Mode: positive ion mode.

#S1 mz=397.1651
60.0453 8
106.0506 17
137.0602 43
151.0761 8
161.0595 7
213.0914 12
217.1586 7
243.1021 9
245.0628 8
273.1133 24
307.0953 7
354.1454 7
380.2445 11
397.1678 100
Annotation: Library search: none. No formula scored well. Small ions: 106.0506 C3H8NO3+. It comes off at 11.9 min.

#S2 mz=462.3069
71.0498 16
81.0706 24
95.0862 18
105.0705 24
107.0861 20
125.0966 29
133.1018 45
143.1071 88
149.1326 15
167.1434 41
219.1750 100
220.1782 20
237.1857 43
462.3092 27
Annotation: Tentative composition C23H44NO8+. The call may need more than this one scan. Confidence 0.65. It comes off at 11.9 min.
Peak formulas, by exact mass: 71.0498 C4H7O+; 81.0706 C6H9+; 95.0862 C7H11+; 105.0705 C8H9+; 107.0861 C8H11+; 125.0966 C8H13O+; 133.1018 C10H13+; 143.1071 C8H15O2+; 149.1326 C11H17+; 167.1434 C11H19O+; 219.1750 C15H23O+; 237.1857 C15H25O2+; 462.3092 C23H44NO8+ (precursor)

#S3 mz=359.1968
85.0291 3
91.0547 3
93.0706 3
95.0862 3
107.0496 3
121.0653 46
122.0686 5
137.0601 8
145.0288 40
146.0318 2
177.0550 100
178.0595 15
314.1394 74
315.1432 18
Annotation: Ion C20H27N2O4+, likely [M+NH4]+ of C20H23NO4; structure open. A better scan would help confirm this. Confidence 0.79. It comes off at 11.8 min.
Peak formulas, by exact mass: 121.0653 C8H9O+; 137.0601 C8H9O2+; 145.0288 C9H5O2+; 177.0550 C10H9O3+ (C10H18N2O lost)

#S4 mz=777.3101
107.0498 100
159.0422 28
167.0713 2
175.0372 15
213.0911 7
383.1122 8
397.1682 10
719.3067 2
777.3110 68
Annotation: Tentative composition C40H50NaO14+. Confidence 0.59. It comes off at 11.8 min.
Structure candidates for C40H50O14 [M+Na]+, most likely first: COc1cc(C(O)C(CO)Oc2ccc(CC(CO)C(CO)Cc3ccc(OC(CO)C(O)c4ccc(O)c(OC)c4)c(OC)c3)cc2OC)ccc1O 0.06; COc1cc(CC(CO)C(CO)Cc2ccc(OC(CO)C(O)c3ccc(OC(CO)C(O)c4ccc(O)c(OC)c4)c(OC)c3)c(OC)c2)ccc1O (in silico) 0.05; COc1cc(CC(O)(CO)C(CO)Cc2ccc(O)c(OCOc3ccc(CC(CO)C(O)(CO)Cc4ccc(O)c(OC)c4)cc3OC)c2)ccc1O 0.04; something else 0.85
Peak formulas, by exact mass: 107.0498 C7H7O+; 159.0422 C8H8NaO2+; 175.0372 C8H8NaO3+; 383.1122 C19H20NaO7+; 777.3110 C40H50NaO14+ (precursor)

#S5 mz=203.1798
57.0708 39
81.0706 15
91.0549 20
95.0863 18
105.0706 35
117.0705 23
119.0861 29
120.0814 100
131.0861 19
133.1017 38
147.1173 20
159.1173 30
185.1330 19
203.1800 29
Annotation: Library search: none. No formula scored well. Losses from the precursor: C4H8 to 147.1173. Small ions: 159.1173 C12H15+, 147.1173 C11H15+, 133.1017 C10H13+, 131.0861 C10H11+, 119.0861 C9H11+, 117.0705 C9H9+, 105.0706 C8H9+, 95.0863 C7H11+, 91.0549 C7H7+, 81.0706 C6H9+. It comes off at 11.9 min.

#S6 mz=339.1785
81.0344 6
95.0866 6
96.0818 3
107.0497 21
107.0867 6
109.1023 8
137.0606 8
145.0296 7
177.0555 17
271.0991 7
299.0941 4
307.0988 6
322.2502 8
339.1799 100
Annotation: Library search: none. No formula scored well. Small ions: 137.0606 C8H9O2+, 109.1023 C8H13+, 107.0497 C7H7O+, 96.0818 C6H10N+, 95.0866 C7H11+, 81.0344 C5H5O+. It comes off at 11.9 min.

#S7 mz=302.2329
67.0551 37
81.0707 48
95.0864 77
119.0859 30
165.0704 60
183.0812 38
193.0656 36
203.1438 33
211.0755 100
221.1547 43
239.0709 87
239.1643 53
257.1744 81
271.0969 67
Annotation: Tentative composition C16H32NO4+. It comes off at 11.8 min.

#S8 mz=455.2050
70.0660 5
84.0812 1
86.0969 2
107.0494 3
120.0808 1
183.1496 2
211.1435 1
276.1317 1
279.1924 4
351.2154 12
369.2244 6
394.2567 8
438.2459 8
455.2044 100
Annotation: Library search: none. No formula scored well. Small ions: 107.0494 C7H7O+, 86.0969 C5H12N+, 84.0812 C5H10N+, 70.0660 C4H8N+. It comes off at 11.9 min.

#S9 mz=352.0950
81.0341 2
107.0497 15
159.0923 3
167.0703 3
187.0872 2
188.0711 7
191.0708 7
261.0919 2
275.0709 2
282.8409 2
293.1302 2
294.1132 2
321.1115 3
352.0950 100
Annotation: Ion C18H19KNO4+, likely [M+K]+ of C18H19NO4; structure open. Another ion of the same compound would help confirm this. Confidence 0.79. It comes off at 11.8 min.
Peak formulas, by exact mass: 81.0341 C5H5O+; 107.0497 C7H7O+; 167.0703 C9H11O3+ (C9H8KNO lost); 188.0711 C11H10NO2+ (C7H9KO2 lost); 191.0708 C11H11O3+ (C7H8KNO lost); 261.0919 C18H13O2+ (H6KNO2 lost); 294.1132 C18H16NO3+ (H3KO lost); 352.0950 C18H19KNO4+ (precursor)

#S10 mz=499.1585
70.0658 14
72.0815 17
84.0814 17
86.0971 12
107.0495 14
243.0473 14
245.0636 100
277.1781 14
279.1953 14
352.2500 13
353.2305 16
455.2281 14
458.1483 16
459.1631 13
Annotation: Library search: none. No formula scored well. Small ions: 107.0495 C7H7O+, 86.0971 C5H12N+, 84.0814 C5H10N+, 72.0815 C4H10N+, 70.0658 C4H8N+. It comes off at 11.9 min.

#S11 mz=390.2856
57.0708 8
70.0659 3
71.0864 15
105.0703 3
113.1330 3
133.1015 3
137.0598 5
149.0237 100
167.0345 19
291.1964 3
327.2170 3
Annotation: Tentative composition C20H40NO6+. The call may need more than this one scan. Confidence 0.78. It comes off at 11.9 min.
Peak formulas, by exact mass: 57.0708 C4H9+; 71.0864 C5H11+; 137.0598 C8H9O2+; 149.0237 C8H5O3+; 167.0345 C8H7O4+

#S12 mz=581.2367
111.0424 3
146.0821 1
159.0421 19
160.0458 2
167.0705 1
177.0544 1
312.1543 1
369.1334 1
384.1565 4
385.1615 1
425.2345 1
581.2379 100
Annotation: [M+Na]+ of C30H38O10; best candidate, uncertain: COc1cc(CC(CO)C(CO)Cc2ccc(OC(CO)C(O)c3ccc(O)c(OC)c3)c(OC)c2)ccc1O. Confidence 0.52. It comes off at 11.8 min.
Structure candidates for C30H38O10 [M+Na]+, most likely first: COc1cc(CC(CO)C(CO)Cc2ccc(OC(CO)C(O)c3ccc(O)c(OC)c3)c(OC)c2)ccc1O 0.52; something else 0.48
Peak formulas, by exact mass: 111.0424 C4H8NaO2+; 159.0421 C8H8NaO2+; 369.1334 C19H22NaO6+; 384.1565 C20H25NaO6+•; 581.2379 C30H38NaO10+ (precursor)

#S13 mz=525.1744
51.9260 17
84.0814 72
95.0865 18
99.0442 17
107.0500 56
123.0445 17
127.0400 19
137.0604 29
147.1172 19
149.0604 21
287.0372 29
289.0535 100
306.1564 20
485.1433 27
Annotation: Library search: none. No formula scored well. Small ions: 147.1172 C11H15+, 137.0604 C8H9O2+, 127.0400 C6H7O3+, 123.0445 C7H7O2+, 107.0500 C7H7O+, 99.0442 C5H7O2+, 95.0865 C7H11+, 84.0814 C5H10N+. It comes off at 11.9 min.

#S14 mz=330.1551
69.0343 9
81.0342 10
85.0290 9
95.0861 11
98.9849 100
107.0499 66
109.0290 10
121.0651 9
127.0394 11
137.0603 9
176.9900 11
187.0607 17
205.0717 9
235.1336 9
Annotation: Ion C15H24NO7+, likely [M+NH4]+ of C15H20O7; structure open. A better scan would help confirm this. Confidence 0.93. It comes off at 11.8 min.
Peak formulas, by exact mass: 69.0343 C4H5O+; 81.0342 C5H5O+; 85.0290 C4H5O2+; 95.0861 C7H11+; 107.0499 C7H7O+; 109.0290 C6H5O2+; 121.0651 C8H9O+; 127.0394 C6H7O3+; 137.0603 C8H9O2+ (C7H15NO5 lost); 187.0607 C8H11O5+ (C7H13NO2 lost); 205.0717 C8H13O6+ (C7H11NO lost); 235.1336 C14H19O3+ (CH5NO4 lost)

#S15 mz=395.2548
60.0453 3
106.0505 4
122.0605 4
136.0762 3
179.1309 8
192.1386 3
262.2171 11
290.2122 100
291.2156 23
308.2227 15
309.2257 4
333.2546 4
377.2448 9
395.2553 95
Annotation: Ion C21H35N2O5+, likely [M+H]+ of C21H34N2O5; structure open. Confidence 0.73. It comes off at 11.9 min.
Peak formulas, by exact mass: 122.0605 C7H8NO+; 262.2171 C17H28NO+ (C4H7NO4 lost); 290.2122 C18H28NO2+ (C3H7NO3 lost); 333.2546 C20H33N2O2+ (CH2O3 lost); 377.2448 C21H33N2O4+ (H2O lost); 395.2553 C21H35N2O5+ (precursor)

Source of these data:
Species: Cyrtopodium glutiniferum
Acquired on: Q Exactive Plus
Preparation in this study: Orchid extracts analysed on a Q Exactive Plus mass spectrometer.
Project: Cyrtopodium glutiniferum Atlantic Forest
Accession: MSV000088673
